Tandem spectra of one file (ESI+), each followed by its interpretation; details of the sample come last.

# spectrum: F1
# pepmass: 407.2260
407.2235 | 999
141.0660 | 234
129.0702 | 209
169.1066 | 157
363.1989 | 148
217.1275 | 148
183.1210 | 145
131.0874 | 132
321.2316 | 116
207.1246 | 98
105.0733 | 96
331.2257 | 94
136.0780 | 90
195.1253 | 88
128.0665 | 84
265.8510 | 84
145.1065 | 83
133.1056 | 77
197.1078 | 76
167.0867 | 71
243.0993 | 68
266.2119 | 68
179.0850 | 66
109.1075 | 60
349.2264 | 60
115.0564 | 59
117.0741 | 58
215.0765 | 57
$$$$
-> Fragments with one fitting formula: 129.0702 C10H9+. Observed at 154 s.

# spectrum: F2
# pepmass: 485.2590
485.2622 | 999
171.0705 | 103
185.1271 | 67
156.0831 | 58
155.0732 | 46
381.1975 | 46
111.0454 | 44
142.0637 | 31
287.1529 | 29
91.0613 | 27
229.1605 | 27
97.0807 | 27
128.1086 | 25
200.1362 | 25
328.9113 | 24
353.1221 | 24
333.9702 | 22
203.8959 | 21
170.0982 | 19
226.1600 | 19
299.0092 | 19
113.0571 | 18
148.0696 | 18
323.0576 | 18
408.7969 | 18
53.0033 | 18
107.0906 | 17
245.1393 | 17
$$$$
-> Fragments with one fitting formula: 170.0982 C12H12N+, 128.1086 C7H14NO+, 111.0454 C6H7O2+. Observed at 206 s.

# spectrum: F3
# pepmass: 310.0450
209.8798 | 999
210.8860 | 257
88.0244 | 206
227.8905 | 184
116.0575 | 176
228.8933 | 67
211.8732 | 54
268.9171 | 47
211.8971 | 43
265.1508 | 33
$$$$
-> Likely inorganic or metal-containing ion. (p = 0.80). Observed at 228 s.

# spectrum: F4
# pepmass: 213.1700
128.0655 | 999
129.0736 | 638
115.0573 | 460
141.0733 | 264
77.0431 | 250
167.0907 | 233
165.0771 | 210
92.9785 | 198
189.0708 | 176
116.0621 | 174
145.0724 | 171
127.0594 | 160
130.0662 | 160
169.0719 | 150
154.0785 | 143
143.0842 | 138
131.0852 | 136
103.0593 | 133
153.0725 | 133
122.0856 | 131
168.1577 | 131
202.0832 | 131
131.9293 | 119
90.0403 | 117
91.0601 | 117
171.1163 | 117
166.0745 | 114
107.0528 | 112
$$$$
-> No confident match or formula. Observed at 139 s.

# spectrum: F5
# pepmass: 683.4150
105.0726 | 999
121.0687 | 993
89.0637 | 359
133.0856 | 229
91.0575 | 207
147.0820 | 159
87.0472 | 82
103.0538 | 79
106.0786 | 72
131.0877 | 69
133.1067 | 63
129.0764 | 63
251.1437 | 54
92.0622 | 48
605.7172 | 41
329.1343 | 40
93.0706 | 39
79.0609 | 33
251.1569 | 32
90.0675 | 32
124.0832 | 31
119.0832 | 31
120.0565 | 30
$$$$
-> Best ion formula, uncertain: C36H55N6O7+. This spectrum alone may not be enough to confirm it. Much of the strong signal is not assigned to this ion. Observed at 193 s.

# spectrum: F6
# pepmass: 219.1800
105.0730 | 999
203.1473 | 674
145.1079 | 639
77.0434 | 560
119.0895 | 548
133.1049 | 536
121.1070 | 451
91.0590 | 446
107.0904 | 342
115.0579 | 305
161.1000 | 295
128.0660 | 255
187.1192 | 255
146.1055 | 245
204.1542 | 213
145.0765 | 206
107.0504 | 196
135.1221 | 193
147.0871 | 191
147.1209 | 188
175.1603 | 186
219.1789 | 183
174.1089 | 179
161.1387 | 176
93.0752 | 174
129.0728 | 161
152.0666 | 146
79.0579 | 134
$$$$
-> Unknown. Observed at 129 s.

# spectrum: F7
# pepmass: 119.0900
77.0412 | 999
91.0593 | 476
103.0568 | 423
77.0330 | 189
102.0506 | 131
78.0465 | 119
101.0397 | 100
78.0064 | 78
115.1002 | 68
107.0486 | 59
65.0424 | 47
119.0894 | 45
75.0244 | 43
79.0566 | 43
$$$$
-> Composition C6H15S+; not identified further. A better scan would help confirm this. Observed at 203 s.

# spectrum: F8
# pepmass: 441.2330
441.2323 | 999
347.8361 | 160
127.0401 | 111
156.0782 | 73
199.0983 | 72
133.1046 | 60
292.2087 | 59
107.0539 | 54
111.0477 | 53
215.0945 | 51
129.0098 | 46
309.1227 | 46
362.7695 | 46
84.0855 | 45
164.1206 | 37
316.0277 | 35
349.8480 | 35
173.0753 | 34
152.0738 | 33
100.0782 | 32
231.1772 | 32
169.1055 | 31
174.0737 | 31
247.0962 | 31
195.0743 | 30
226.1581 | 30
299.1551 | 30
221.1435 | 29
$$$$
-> Fragments with one fitting formula: 127.0401 C6H7O3+. Observed at 206 s.

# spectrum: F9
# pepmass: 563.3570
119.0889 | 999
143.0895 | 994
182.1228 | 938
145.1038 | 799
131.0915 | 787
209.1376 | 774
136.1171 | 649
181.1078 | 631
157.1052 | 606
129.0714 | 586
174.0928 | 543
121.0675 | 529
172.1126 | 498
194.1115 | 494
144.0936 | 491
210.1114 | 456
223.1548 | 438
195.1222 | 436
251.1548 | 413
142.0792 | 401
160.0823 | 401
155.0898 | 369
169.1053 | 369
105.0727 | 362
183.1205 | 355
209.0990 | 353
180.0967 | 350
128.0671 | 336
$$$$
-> Fragments with one fitting formula: 172.1126 C12H14N+, 129.0714 C10H9+. Observed at 171 s.

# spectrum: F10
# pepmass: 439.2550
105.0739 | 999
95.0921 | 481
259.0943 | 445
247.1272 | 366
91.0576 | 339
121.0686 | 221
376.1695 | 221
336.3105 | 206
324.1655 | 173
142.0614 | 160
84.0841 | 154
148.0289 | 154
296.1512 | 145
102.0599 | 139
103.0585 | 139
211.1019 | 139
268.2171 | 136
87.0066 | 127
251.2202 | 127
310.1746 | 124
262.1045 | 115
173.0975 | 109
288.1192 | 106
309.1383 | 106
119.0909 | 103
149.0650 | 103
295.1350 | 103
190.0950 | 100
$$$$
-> Fragments with one fitting formula: 142.0614 C5H8N3O2+. Observed at 175 s.

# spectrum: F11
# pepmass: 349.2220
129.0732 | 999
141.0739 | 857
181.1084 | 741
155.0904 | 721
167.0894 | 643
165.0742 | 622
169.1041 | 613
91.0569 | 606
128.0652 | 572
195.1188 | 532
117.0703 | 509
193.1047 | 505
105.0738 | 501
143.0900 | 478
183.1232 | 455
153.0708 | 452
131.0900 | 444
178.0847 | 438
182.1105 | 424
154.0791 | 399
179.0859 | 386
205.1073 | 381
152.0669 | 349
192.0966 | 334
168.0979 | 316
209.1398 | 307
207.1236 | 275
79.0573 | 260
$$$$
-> Fragments with one fitting formula: 117.0703 C9H9+. Observed at 160 s.

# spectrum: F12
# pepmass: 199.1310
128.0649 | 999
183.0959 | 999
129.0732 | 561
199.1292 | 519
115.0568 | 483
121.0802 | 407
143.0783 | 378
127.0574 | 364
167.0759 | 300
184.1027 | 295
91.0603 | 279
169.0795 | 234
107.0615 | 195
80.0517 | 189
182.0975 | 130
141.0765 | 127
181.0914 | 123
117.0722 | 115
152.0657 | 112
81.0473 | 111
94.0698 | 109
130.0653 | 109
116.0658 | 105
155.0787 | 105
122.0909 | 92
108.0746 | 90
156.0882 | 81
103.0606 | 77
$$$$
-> Unassigned. Observed at 136 s.

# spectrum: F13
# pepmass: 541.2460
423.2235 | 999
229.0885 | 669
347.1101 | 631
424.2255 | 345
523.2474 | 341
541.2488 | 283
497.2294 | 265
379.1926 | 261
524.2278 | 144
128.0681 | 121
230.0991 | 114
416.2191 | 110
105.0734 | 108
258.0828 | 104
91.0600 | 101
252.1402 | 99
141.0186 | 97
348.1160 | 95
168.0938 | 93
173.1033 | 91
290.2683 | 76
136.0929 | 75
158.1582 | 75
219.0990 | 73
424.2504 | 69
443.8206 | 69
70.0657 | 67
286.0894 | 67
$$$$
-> Neutral losses: C6H10O5 to 379.1926. Fragments with one fitting formula: 70.0657 C4H8N+. Observed at 146 s.

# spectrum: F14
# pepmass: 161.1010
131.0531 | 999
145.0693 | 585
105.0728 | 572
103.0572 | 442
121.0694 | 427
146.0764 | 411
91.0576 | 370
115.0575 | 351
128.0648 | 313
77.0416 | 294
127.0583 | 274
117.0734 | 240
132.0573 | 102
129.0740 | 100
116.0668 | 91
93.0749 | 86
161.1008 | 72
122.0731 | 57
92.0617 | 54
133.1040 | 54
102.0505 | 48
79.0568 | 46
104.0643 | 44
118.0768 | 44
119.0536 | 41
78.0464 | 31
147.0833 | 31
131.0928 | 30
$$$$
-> Neutral losses: CH4O to 129.0740, C2H6O to 115.0575. Observed at 165 s.

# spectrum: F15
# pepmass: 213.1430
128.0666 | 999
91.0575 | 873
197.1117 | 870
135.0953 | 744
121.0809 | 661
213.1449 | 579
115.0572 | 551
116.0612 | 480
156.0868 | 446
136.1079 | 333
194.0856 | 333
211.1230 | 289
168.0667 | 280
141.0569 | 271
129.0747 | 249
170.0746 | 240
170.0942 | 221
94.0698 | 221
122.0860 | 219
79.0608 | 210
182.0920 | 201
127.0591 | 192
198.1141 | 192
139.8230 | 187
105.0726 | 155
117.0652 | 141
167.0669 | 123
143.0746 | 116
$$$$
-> Neutral losses: C6H6 to 135.0953. Candidate ion formulas, none certain: C11H21N2S+ 0.11. Observed at 147 s.

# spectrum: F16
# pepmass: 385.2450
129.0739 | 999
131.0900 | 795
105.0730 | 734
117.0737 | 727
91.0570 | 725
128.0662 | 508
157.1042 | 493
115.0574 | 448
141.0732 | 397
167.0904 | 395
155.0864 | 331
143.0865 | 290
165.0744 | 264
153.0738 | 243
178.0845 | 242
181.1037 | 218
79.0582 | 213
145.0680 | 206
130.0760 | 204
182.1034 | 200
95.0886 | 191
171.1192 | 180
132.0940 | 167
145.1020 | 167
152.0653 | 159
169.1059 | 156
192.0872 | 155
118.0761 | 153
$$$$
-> Fragments with one fitting formula: 155.0864 C12H11+, 145.1020 C11H13+, 143.0865 C11H11+. Observed at 142 s.

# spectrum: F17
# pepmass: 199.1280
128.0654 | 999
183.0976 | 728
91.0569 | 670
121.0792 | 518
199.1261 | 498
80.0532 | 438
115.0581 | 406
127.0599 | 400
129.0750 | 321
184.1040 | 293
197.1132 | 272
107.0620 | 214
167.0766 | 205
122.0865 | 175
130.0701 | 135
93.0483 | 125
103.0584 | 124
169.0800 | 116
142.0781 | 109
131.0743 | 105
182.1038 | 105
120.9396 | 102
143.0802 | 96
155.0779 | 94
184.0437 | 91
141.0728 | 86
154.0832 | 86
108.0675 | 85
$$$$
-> Neutral losses: C6H6 to 121.0792. Observed at 137 s.

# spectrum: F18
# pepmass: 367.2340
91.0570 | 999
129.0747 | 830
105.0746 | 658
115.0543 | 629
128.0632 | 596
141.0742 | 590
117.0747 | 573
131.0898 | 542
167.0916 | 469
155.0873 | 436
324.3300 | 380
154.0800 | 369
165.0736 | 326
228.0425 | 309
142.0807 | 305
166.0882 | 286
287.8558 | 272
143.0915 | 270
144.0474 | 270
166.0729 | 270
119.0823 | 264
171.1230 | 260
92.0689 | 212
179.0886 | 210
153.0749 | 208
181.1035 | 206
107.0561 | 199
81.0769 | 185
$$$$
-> Fragments with one fitting formula: 166.0882 C9H12NO2+, 155.0873 C12H11+, 119.0823 C4H11N2O2+, 115.0543 C9H7+. Observed at 143 s.

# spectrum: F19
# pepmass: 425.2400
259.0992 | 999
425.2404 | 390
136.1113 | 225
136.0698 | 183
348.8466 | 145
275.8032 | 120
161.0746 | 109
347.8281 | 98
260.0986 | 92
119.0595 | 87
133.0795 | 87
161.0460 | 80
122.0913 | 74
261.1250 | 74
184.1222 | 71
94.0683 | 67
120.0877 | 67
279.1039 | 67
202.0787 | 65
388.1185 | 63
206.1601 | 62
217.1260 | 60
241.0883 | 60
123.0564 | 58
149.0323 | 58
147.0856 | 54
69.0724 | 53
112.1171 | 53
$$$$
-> Fragments with one fitting formula: 123.0564 C6H7N2O+. Observed at 167 s.

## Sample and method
Source: Bacillus velezensis and Burkholderia glumae
Acquired on: Xevo G2 Q-Tof
Preparation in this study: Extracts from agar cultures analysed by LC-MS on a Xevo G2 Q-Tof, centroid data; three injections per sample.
Sample: treatment: co-culture with B. glumae; setting: interaction zone
Study: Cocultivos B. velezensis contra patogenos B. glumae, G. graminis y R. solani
Keywords: coculture
